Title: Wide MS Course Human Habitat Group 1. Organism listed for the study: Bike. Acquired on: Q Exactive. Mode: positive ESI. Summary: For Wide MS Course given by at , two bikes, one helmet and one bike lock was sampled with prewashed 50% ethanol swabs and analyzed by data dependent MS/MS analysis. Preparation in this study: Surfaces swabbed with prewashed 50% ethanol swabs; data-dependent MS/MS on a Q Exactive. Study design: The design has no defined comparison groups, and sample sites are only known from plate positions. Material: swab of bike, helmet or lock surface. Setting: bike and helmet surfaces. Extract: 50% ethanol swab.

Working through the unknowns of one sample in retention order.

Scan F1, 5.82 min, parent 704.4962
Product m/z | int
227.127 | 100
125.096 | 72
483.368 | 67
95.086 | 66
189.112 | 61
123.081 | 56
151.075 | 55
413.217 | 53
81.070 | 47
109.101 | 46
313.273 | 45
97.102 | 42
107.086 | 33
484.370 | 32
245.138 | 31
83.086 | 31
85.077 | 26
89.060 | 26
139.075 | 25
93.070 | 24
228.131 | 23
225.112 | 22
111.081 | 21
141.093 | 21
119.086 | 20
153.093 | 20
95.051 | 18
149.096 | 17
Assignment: Fragments with one fitting formula: 119.086 C9H11+, 111.081 C7H11O+, 109.101 C8H13+, 107.086 C8H11+, 97.102 C7H13+, 95.086 C7H11+, 93.070 C7H9+, 89.060 C4H9O2+, 85.077 C4H9N2+, 83.086 C6H11+, 81.070 C6H9+.

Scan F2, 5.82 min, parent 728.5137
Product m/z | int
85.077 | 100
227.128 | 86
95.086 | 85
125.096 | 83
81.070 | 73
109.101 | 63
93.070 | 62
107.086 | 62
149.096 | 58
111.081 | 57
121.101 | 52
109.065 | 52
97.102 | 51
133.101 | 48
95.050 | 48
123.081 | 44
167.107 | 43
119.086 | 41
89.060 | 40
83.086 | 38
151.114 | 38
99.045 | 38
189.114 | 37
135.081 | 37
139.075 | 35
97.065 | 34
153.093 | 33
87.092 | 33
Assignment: Tentative composition C36H74NO13+. This spectrum alone may not be enough to confirm it.
Peak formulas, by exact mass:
- 227.128: C12H19O4+
- 189.114: C12H15NO+•
- 167.107: C10H15O2+
- 139.075: C8H11O2+
- 119.086: C9H11+
- 111.081: C7H11O+
- 109.101: C8H13+
- 109.065: C7H9O+
- 107.086: C8H11+
- 99.045: C5H7O2+
- 97.102: C7H13+
- 97.065: C6H9O+
- 95.086: C7H11+
- 95.050: C6H7O+
- 93.070: C7H9+
- 89.060: C4H9O2+
- 83.086: C6H11+
- 81.070: C6H9+

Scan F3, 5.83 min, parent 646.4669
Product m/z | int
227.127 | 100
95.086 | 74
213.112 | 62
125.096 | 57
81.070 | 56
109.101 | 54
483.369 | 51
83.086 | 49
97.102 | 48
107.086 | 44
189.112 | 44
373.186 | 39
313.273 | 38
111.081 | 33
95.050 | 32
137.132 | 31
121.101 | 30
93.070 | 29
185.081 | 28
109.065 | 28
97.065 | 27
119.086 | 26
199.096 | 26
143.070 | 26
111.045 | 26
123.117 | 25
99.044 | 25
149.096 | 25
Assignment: Formula candidates: C38H64NO7+ (score 0.86, explains 95%). Under C38H64NO7+: main product ions: 483.369 C28H51O6+, 313.273 C19H37O3+, 227.127 C12H19O4+, 213.112 C11H17O4+, 199.096 C10H15O4+, 189.112 C9H17O4+, 185.081 C9H13O4+, 143.070 C7H11O3+, 137.132 C10H17+, 123.117 C9H15+, 119.086 C9H11+, 111.081 C7H11O+, 111.045 C6H7O2+, 109.101 C8H13+, 109.065 C7H9O+, 107.086 C8H11+, 99.044 C5H7O2+, 97.102 C7H13+, 97.065 C6H9O+, 95.086 C7H11+, 95.050 C6H7O+, 93.070 C7H9+, 83.086 C6H11+, 81.070 C6H9+.

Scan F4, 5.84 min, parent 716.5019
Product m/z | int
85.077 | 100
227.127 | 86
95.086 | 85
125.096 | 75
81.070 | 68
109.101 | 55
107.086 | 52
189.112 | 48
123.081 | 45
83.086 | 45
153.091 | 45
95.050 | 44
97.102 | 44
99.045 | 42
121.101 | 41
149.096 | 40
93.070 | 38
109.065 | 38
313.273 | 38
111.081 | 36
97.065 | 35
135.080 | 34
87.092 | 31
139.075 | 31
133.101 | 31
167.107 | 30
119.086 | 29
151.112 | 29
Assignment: Fragments with one fitting formula: 151.112 C10H15O+, 119.086 C9H11+, 111.081 C7H11O+, 109.101 C8H13+, 109.065 C7H9O+, 107.086 C8H11+, 99.045 C5H7O2+, 97.102 C7H13+, 97.065 C6H9O+, 95.086 C7H11+, 95.050 C6H7O+, 93.070 C7H9+, 87.092 C4H11N2+, 85.077 C4H9N2+, 83.086 C6H11+, 81.070 C6H9+.

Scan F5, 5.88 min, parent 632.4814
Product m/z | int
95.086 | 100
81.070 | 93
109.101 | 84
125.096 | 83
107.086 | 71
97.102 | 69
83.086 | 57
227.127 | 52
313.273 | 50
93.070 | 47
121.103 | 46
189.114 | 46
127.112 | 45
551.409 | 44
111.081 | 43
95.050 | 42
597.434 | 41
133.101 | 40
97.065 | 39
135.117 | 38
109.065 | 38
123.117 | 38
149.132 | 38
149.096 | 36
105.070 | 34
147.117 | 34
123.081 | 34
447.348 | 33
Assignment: Fragments with one fitting formula: 149.132 C11H17+, 147.117 C11H15+, 135.117 C10H15+, 127.112 C8H15O+, 123.117 C9H15+, 111.081 C7H11O+, 109.101 C8H13+, 109.065 C7H9O+, 107.086 C8H11+, 105.070 C8H9+, 97.102 C7H13+, 97.065 C6H9O+, 95.086 C7H11+, 95.050 C6H7O+, 93.070 C7H9+, 83.086 C6H11+, 81.070 C6H9+.

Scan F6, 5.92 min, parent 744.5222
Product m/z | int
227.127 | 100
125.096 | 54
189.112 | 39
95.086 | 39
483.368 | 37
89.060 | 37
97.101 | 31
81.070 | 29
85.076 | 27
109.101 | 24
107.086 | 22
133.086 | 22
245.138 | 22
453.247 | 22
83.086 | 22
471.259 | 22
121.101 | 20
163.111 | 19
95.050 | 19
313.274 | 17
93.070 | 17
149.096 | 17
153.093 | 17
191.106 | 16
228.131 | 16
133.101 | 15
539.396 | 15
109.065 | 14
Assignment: Fragments with one fitting formula: 109.101 C8H13+, 109.065 C7H9O+, 107.086 C8H11+, 97.101 C7H13+, 95.086 C7H11+, 95.050 C6H7O+, 93.070 C7H9+, 89.060 C4H9O2+, 85.076 C4H9N2+, 83.086 C6H11+, 81.070 C6H9+. Formula candidates: C40H74NO11+ (score 0.15, explains 91%).

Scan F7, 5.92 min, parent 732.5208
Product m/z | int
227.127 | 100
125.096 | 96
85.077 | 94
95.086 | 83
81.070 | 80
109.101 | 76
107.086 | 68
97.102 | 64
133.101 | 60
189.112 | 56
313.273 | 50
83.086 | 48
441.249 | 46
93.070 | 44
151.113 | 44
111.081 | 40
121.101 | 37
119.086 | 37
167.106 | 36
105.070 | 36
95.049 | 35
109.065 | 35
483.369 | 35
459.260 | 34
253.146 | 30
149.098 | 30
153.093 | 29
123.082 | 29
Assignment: Fragments with one fitting formula: 119.086 C9H11+, 111.081 C7H11O+, 109.101 C8H13+, 109.065 C7H9O+, 107.086 C8H11+, 105.070 C8H9+, 97.102 C7H13+, 95.086 C7H11+, 95.049 C6H7O+, 93.070 C7H9+, 85.077 C4H9N2+, 83.086 C6H11+, 81.070 C6H9+.

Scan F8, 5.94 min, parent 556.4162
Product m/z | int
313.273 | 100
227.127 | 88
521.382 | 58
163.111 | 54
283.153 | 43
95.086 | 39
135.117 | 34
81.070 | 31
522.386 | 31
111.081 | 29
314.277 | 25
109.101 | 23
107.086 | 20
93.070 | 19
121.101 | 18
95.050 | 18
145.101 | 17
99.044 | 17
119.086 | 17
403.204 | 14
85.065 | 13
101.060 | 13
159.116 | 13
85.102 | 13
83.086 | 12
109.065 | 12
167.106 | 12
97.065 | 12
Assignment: Fragments with one fitting formula: 163.111 C11H15O+, 159.116 C12H15+, 145.101 C11H13+, 135.117 C10H15+, 119.086 C9H11+, 111.081 C7H11O+, 109.101 C8H13+, 109.065 C7H9O+, 107.086 C8H11+, 101.060 C5H9O2+, 99.044 C5H7O2+, 97.065 C6H9O+, 95.086 C7H11+, 95.050 C6H7O+, 93.070 C7H9+, 85.102 C6H13+, 83.086 C6H11+, 81.070 C6H9+.
